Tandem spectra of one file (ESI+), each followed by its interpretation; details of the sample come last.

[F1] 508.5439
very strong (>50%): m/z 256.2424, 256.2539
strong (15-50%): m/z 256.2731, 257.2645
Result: Tentative composition C34H70NO+. A better scan would help confirm this.

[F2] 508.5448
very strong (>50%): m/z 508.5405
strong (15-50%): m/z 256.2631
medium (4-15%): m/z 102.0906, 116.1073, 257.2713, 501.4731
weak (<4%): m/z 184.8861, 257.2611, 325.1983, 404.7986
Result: C34H70NO+; most likely C34H69NO as [M+H]+. No structure assigned. Confidence 0.79.
Structure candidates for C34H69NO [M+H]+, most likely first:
- N-octadecylhexadecanamide, CCCCCCCCCCCCCCCCCCNC(=O)CCCCCCCCCCCCCCC, p=46%
- none of these, p=54%
Peaks:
- 508.5405 C34H70NO+ precursor
- 256.2631 C16H34NO+
- 116.1073 C6H14NO+
- 102.0906 C5H12NO+

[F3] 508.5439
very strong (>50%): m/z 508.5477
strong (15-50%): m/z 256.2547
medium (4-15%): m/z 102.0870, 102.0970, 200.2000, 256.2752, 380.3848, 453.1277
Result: Tentative composition C34H70NO+. A better scan would help confirm this.

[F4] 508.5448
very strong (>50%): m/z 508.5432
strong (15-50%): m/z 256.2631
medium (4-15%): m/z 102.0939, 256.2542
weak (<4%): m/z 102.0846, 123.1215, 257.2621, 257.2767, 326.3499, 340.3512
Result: C34H70NO+; most likely C34H69NO as [M+H]+. No structure assigned.

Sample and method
Instrument: Xevo G2 Q-Tof
Study design: Lichen extracts from a national lichen research collection were profiled by LC-MS/MS with data-dependent acquisition.
Sample metadata: method: positive ion mode, Xevo G2 Q-Tof, data-dependent acquisition; run type: blank
Project: Massive - KoLRI lichen extract (DDA / negative ion mode)
